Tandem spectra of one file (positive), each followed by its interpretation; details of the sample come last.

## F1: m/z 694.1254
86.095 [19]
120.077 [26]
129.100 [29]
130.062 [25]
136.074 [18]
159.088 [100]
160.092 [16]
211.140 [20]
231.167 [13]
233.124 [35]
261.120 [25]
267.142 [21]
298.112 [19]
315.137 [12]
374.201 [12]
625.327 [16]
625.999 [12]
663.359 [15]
Fragments with one fitting formula: 86.095 C5H12N+. Elutes at 4.2 min.

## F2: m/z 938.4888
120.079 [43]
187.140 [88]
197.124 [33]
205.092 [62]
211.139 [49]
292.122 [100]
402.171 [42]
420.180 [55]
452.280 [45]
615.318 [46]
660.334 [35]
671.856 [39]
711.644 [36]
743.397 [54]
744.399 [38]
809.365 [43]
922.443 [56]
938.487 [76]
Not annotated. Elutes at 4.6 min.

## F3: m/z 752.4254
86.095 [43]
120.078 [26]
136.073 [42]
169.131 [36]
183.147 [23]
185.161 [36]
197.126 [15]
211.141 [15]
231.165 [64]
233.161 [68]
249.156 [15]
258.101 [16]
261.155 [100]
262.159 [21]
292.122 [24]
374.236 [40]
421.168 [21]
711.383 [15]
Fragments with one fitting formula: 86.095 C5H12N+. Elutes at 4.8 min.

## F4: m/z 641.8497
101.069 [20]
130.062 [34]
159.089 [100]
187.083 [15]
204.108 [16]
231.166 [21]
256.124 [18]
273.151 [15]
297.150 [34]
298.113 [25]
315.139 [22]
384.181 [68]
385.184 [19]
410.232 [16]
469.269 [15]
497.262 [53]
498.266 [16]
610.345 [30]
Fragments with one fitting formula: 101.069 C4H9N2O+. Elutes at 4.3 min.

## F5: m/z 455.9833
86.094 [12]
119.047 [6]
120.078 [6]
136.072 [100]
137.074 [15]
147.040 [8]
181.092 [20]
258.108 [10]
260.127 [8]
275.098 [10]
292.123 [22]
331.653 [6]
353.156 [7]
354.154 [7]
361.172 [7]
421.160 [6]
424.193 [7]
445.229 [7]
Unknown. Elutes at 4.3 min.

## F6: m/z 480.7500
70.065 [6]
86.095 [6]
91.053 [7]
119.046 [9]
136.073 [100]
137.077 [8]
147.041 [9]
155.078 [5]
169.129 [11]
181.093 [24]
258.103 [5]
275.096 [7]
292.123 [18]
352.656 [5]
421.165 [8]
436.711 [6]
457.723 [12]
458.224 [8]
Fragments with one fitting formula: 91.053 C7H7+, 86.095 C5H12N+, 70.065 C4H8N+. Elutes at 4.4 min.

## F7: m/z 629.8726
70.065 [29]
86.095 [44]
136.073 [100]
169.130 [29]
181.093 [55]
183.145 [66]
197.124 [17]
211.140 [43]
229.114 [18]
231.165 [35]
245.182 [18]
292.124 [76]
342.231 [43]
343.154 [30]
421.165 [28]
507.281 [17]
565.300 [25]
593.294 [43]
Fragments with one fitting formula: 86.095 C5H12N+, 70.065 C4H8N+. Elutes at 4.4 min.

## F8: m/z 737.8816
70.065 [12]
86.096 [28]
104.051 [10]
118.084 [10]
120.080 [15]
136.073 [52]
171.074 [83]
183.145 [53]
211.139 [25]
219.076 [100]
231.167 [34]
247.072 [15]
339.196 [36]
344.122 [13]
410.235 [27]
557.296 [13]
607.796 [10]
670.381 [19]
Fragments with one fitting formula: 86.096 C5H12N+, 70.065 C4H8N+. Elutes at 5.1 min.

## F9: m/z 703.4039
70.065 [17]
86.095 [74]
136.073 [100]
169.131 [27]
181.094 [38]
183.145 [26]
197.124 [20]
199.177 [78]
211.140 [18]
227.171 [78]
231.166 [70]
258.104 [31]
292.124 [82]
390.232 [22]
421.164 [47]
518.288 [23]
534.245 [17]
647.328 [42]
Fragments with one fitting formula: 86.095 C5H12N+, 70.065 C4H8N+. Elutes at 4.6 min.

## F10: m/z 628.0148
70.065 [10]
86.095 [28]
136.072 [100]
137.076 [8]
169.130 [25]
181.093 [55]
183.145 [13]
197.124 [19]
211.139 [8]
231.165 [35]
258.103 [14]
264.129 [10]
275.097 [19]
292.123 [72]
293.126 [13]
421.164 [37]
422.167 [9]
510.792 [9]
Fragments with one fitting formula: 86.095 C5H12N+, 70.065 C4H8N+. Elutes at 4.3 min.

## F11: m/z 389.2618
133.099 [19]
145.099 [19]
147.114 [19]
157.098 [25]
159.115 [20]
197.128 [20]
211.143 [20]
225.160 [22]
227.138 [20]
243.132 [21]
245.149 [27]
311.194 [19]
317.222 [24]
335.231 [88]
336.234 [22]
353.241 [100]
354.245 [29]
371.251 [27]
Mass differences fit H2O to 371.251, 2 H2O to 353.241, 3 H2O to 335.231. Candidate ion formulas, none certain: C19H37N2O6+, score 0.26. Elutes at 4.9 min.

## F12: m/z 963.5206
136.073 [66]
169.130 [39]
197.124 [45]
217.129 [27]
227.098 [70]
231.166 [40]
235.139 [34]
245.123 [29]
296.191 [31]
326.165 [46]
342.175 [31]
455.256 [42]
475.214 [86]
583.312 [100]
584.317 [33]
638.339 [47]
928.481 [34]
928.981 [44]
Mass differences fit H2O + NH3 to 928.481. Elutes at 4.7 min.

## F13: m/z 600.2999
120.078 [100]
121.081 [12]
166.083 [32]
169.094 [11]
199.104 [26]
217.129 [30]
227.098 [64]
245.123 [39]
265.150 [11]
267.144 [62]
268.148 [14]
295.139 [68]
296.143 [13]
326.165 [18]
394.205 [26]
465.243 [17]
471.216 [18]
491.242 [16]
No annotation. Elutes at 4.7 min.

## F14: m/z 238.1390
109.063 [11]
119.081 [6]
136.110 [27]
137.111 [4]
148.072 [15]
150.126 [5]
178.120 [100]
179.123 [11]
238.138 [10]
Candidate ion formulas, none certain: C8H20N3O5+, score 0.12. Elutes at 5.0 min.

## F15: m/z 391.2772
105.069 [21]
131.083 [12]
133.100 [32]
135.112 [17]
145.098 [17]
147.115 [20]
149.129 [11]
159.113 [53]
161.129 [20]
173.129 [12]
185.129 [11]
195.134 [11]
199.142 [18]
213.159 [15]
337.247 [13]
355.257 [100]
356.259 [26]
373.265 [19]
Mass differences fit H2O to 373.265, 2 H2O to 355.257. Candidate ion formulas, none certain: C19H39N2O6+, score 0.13. Elutes at 4.9 min.

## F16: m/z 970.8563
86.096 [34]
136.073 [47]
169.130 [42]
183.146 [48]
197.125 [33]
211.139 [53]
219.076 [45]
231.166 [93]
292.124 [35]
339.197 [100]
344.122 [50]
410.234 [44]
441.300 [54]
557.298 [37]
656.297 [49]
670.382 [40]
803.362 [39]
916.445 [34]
Fragments with one fitting formula: 86.096 C5H12N+. Elutes at 5.1 min.

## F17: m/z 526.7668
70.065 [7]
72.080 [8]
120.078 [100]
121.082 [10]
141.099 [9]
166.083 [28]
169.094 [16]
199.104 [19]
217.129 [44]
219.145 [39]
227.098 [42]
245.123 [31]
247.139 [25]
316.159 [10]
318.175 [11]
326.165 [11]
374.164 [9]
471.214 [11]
Fragments with one fitting formula: 72.080 C4H10N+, 70.065 C4H8N+. Elutes at 4.4 min.

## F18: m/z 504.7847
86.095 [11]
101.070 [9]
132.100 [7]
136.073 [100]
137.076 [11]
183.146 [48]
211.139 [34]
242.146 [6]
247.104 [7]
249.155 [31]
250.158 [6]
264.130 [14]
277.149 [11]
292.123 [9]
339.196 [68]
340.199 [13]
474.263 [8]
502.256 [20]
Fragments with one fitting formula: 101.070 C4H9N2O+, 86.095 C5H12N+. Elutes at 4.2 min.

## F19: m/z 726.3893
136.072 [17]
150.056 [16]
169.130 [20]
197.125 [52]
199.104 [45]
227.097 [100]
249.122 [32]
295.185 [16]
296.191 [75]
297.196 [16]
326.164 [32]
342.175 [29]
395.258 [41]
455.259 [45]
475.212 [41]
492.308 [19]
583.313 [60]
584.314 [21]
No annotation. Elutes at 4.5 min.

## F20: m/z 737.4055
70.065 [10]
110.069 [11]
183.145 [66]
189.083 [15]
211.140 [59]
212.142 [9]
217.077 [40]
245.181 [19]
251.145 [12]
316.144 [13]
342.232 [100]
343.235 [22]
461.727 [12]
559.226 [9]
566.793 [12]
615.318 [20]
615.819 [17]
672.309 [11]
Fragments with one fitting formula: 70.065 C4H8N+. Elutes at 4.4 min.

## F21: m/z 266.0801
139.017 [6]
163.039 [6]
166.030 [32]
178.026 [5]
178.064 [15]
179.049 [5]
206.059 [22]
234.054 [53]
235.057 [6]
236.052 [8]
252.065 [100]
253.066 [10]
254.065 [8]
Probably not a sample metabolite as such: calcium adduct ion, CaC10H19O4Na+. Elutes at 5.6 min.

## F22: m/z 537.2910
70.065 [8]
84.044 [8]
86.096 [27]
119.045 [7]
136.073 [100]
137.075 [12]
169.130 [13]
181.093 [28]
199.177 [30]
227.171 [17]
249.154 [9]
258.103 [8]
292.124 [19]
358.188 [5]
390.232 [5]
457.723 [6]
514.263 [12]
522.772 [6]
Fragments with one fitting formula: 86.096 C5H12N+, 70.065 C4H8N+. Elutes at 4.6 min.

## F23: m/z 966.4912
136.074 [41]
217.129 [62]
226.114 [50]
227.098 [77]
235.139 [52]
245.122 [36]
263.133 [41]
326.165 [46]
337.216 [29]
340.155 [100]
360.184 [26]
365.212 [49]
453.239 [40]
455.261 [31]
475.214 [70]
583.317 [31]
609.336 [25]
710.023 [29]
No confident match or formula. Elutes at 4.9 min.

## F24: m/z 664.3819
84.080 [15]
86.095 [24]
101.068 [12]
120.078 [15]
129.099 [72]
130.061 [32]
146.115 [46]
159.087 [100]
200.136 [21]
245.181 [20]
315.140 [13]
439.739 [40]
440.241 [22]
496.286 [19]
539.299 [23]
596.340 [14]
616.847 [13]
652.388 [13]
Fragments with one fitting formula: 84.080 C5H10N+. Elutes at 4.2 min.

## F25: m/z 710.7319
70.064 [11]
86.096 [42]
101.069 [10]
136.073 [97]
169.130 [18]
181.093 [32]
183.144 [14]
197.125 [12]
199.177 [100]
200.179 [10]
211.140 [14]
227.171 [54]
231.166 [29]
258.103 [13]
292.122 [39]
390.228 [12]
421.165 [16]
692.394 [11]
Fragments with one fitting formula: 86.096 C5H12N+, 70.064 C4H8N+. Elutes at 4.6 min.

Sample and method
Organism: Mus musculus
Mass spectrometer: impact
Preparation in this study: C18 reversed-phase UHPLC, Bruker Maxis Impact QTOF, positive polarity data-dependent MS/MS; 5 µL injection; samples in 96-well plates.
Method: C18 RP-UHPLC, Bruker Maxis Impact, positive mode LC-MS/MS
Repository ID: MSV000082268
